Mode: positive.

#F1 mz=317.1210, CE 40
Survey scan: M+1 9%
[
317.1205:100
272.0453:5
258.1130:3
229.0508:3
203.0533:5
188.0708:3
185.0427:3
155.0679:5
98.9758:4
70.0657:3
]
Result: Precursor loses C6H10O5 to 155.0679. Low-mass fragments fit 70.0657 C4H8N+. Often a marker: 70.0657 (proline immonium); isomers are possible. Retention 321 s.

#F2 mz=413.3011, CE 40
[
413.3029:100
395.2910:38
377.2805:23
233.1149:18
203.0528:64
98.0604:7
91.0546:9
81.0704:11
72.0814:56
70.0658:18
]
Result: Likely formula C22H40N2O5 ([M+H]+, ion C22H41N2O5+). A better scan would help confirm this. The spectrum may be mixed. Retention 321 s.
Peak assignments: 70.0658: C4H8N+ | 72.0814: C4H10N+ | 81.0704: C6H9+ | 91.0546: C7H7+ | 98.0604: C5H8NO+ | 377.2805: C22H37N2O3+ loss of 2 H2O | 395.2910: C22H39N2O4+ loss of H2O | 413.3029: C22H41N2O5+ precursor
Chance of each structure for C22H40N2O5 [M+H]+: CCCCCC(O)C=CC1OC(O)CC(O)C1CC=CCC(=O)NCCCCN (in silico), p=0.12 | none of these, p=0.88

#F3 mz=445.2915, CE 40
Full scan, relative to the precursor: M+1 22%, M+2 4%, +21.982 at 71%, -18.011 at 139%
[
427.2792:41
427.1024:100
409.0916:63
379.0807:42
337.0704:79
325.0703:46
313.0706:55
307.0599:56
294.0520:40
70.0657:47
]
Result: Low-mass fragments fit 70.0657 C4H8N+. Often a marker: 70.0657 (proline immonium); isomers are possible. Retention 321 s.

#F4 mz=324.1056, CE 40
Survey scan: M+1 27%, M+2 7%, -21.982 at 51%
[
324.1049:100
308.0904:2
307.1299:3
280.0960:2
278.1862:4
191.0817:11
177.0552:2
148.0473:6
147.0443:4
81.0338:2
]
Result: Low-mass fragments fit 81.0338 C5H5O+. Retention 322 s.

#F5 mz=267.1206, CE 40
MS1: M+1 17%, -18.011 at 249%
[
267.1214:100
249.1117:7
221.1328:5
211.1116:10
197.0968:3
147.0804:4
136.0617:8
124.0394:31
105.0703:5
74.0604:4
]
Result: Tentative composition C12H20NaO5+. This spectrum alone may not be enough to confirm it. Retention 322 s.

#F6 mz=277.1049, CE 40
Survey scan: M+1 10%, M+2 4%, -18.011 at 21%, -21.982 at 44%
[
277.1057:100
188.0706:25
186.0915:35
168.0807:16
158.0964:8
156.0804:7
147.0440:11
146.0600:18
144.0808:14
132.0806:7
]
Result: Low-mass fragments fit 158.0964 C11H12N+, 144.0808 C10H10N+, 132.0806 C9H10N+. Retention 323 s.

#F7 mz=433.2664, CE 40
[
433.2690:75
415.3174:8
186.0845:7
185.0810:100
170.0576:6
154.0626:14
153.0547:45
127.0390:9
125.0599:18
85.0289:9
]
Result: Tentative composition C22H38N2NaO5+. Another ion of the same compound would help confirm this. The spectrum may be mixed. Retention 323 s.
Peak assignments: 85.0289: C4H5O2+ | 125.0599: C7H9O2+ | 127.0390: C6H7O3+ | 153.0547: C8H9O3+ | 154.0626: C9H9NNa+ | 170.0576: C9H9NNaO+ | 185.0810: C9H13O4+ | 433.2690: C22H38N2NaO5+ precursor

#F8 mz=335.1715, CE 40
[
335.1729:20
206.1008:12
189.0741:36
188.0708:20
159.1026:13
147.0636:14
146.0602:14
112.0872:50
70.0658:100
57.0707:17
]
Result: Low-mass fragments fit 112.0872 C5H10N3+, 70.0658 C4H8N+. Often a marker: 70.0658 (proline immonium); isomers are possible. The spectrum may be mixed. Retention 324 s.

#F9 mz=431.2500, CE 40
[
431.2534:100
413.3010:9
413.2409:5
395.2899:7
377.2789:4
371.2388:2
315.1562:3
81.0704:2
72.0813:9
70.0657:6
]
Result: Tentative composition C19H35N4O7+. This spectrum alone may not be enough to confirm it. The spectrum may be mixed. Retention 324 s.
Peak assignments: 70.0657: C4H8N+ | 72.0813: C4H10N+ | 81.0704: C6H9+ | 315.1562: C14H23N2O6+ | 413.2409: C19H33N4O6+ loss of H2O | 431.2534: C19H35N4O7+ precursor

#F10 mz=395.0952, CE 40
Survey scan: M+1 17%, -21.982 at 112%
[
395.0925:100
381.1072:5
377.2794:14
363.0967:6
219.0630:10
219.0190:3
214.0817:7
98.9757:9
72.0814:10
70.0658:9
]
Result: Precursor loses C6H8O6 to 219.0630. Low-mass fragments fit 72.0814 C4H10N+, 70.0658 C4H8N+. Often a marker: 70.0658 (proline immonium); isomers are possible. Retention 324 s.

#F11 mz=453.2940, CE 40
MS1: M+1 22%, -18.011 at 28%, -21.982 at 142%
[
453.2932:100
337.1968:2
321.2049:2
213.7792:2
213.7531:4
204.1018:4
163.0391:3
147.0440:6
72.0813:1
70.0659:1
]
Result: Low-mass fragments fit 72.0813 C4H10N+, 70.0659 C4H8N+. Often a marker: 70.0659 (proline immonium); isomers are possible. Retention 324 s.

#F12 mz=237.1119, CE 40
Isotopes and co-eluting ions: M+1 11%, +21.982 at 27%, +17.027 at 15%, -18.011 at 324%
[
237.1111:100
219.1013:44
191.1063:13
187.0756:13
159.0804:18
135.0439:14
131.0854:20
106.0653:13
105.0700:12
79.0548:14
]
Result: Precursor loses H2O to 219.1013, CH2O2 to 191.1063, C5H8O4 to 105.0700. Formula candidates: C13H17O4+ (68% of fragment height). If right, neutral C13H16O4, [M+H]+. Assuming C13H17O4+: main product ions: 219.1013 C13H15O3+, 191.1063 C12H15O2+, 187.0756 C12H11O2+, 159.0804 C11H11O+, 135.0439 C8H7O2+, 131.0854 C10H11+, 105.0700 C8H9+, 79.0548 C6H7+. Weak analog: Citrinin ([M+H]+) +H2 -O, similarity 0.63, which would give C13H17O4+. Retention 326 s.

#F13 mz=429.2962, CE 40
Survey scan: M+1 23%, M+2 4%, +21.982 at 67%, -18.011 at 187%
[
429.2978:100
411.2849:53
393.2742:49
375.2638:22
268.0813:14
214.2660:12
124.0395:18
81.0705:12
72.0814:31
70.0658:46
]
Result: Tentative composition C22H41N2O6+. Retention 327 s.
Peak assignments: 70.0658: C4H8N+ | 72.0814: C4H10N+ | 81.0705: C6H9+ | 124.0395: C6H6NO2+ | 429.2978: C22H41N2O6+ precursor

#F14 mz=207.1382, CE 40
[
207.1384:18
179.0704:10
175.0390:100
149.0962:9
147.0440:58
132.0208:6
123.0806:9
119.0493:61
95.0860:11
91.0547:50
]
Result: Tentative composition C13H19O2+. A better scan would help confirm this. The spectrum may be mixed. Retention 327 s.

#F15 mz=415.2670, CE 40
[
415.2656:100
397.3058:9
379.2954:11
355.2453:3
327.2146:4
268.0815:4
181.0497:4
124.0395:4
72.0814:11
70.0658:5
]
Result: Low-mass fragments fit 124.0395 C6H6NO2+, 72.0814 C4H10N+, 70.0658 C4H8N+. Often a marker: 70.0658 (proline immonium); isomers are possible. The spectrum may be mixed. Retention 327 s.

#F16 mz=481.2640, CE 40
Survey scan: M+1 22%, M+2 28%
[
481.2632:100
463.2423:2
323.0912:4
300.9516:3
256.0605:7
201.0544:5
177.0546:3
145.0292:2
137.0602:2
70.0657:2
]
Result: Low-mass fragments fit 137.0602 C8H9O2+, 70.0657 C4H8N+. Often a marker: 70.0657 (proline immonium); isomers are possible. Retention 328 s.

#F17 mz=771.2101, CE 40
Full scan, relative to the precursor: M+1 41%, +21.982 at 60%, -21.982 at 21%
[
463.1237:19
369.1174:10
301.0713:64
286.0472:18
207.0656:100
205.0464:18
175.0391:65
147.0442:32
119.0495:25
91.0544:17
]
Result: Ion formula C37H39O18+; adduct and structure open. A better scan would help confirm this. Retention 328 s.
Peak assignments: 91.0544: C7H7+ | 119.0495: C8H7O+ | 147.0442: C9H7O2+ | 175.0391: C10H7O3+ | 207.0656: C11H11O4+ | 286.0472: C15H10O6+• | 301.0713: C16H13O6+ | 463.1237: C22H23O11+

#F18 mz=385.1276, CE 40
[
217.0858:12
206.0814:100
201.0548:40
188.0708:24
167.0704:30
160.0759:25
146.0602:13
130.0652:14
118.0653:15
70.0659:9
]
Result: Ion formula C21H21O7+; adduct and structure open. A better scan would help confirm this. The spectrum may be mixed. Retention 328 s.

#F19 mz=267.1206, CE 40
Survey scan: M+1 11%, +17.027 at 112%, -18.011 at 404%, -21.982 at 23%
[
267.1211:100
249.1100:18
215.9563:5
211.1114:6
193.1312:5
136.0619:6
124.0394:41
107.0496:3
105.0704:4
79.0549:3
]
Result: Precursor loses H2O to 249.1100. Formula candidates: C10H15N6O3+ (55% of fragment height). If right, neutral C10H14N6O3, [M+H]+. Assuming C10H15N6O3+: assigned ions: 249.1100 C10H13N6O2+, 136.0619 C5H6N5+, 124.0394 C6H6NO2+, 79.0549 C6H7+. Retention 329 s.

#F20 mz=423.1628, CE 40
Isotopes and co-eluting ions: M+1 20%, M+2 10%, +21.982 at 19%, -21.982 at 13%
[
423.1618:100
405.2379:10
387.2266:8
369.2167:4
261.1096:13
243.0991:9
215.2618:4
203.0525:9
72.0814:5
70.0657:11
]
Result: Precursor loses C6H12O6 to 243.0991. Low-mass fragments fit 72.0814 C4H10N+, 70.0657 C4H8N+. Often a marker: 70.0657 (proline immonium); isomers are possible. Retention 329 s.

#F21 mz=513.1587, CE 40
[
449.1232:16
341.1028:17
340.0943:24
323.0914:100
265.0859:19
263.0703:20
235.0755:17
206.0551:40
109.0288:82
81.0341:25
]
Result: Low-mass fragments fit 109.0288 C6H5O2+, 81.0341 C5H5O+. The spectrum may be mixed. Retention 329 s.

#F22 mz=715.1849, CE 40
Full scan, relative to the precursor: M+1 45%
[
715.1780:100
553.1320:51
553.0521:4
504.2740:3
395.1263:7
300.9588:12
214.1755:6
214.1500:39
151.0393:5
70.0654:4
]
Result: Precursor loses C6H10O5 to 553.1320. Low-mass fragments fit 70.0654 C4H8N+. Retention 330 s.

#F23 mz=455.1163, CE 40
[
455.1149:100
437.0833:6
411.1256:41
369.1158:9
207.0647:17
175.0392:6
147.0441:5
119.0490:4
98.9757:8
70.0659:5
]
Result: Low-mass fragments fit 70.0659 C4H8N+. The spectrum may be mixed. Retention 330 s.

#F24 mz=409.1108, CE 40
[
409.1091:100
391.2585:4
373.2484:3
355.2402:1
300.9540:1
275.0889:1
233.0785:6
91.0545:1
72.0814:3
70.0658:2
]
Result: Precursor loses C6H8O6 to 233.0785. Low-mass fragments fit 91.0545 C7H7+, 72.0814 C4H10N+, 70.0658 C4H8N+. Often a marker: 70.0658 (proline immonium); isomers are possible. The spectrum may be mixed. Retention 331 s.

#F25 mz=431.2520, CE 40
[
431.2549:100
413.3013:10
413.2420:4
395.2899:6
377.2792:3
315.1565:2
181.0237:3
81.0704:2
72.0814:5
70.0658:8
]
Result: Precursor loses H2O to 413.2420. Low-mass fragments fit 81.0704 C6H9+, 72.0814 C4H10N+, 70.0658 C4H8N+. Often a marker: 70.0658 (proline immonium); isomers are possible. The spectrum may be mixed. Retention 331 s.

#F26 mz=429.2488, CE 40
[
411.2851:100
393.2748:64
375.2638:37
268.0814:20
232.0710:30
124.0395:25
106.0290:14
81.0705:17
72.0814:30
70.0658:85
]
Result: Low-mass fragments fit 124.0395 C6H6NO2+, 81.0705 C6H9+, 72.0814 C4H10N+, 70.0658 C4H8N+. Often a marker: 70.0658 (proline immonium); isomers are possible. The spectrum may be mixed. Retention 331 s.

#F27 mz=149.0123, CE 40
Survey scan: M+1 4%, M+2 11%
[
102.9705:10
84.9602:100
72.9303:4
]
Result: Likely calcium adduct ion: CaC3H9O4+. A better scan would help confirm this. Retention 331 s.

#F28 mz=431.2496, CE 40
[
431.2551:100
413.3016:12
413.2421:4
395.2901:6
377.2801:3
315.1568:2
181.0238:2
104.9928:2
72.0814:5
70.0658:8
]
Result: Low-mass fragments fit 72.0814 C4H10N+, 70.0658 C4H8N+. Often a marker: 70.0658 (proline immonium); isomers are possible. The spectrum may be mixed. Retention 331 s.

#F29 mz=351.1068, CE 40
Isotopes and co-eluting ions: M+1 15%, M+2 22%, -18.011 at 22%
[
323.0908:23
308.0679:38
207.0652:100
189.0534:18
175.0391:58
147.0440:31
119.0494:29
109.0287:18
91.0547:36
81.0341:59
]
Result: Precursor loses C6H10O5 to 189.0534. Low-mass fragments fit 109.0287 C6H5O2+, 91.0547 C7H7+, 81.0341 C5H5O+. Often a marker: 91.0547 (benzyl or tropylium); isomers are possible. Retention 332 s.

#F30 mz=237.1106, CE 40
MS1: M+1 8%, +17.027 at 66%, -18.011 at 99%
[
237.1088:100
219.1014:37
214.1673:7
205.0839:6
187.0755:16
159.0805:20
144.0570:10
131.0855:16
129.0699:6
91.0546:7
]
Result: Precursor loses H2O to 219.1014, CH4O to 205.0839. Low-mass fragments fit 159.0805 C11H11O+, 131.0855 C10H11+, 129.0699 C10H9+, 91.0546 C7H7+. Often a marker: 91.0546 (benzyl or tropylium); isomers are possible. Retention 332 s.

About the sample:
Species: Triticum aestivum
MS platform: Thermo Q Exactive HF-X Orbitrap
Sample: extract: 80% methanol; method: positive polarity, C18; material: grain; strain: Zhoumai 22; sample source: wheat grains; cultivar: ZM22
Title: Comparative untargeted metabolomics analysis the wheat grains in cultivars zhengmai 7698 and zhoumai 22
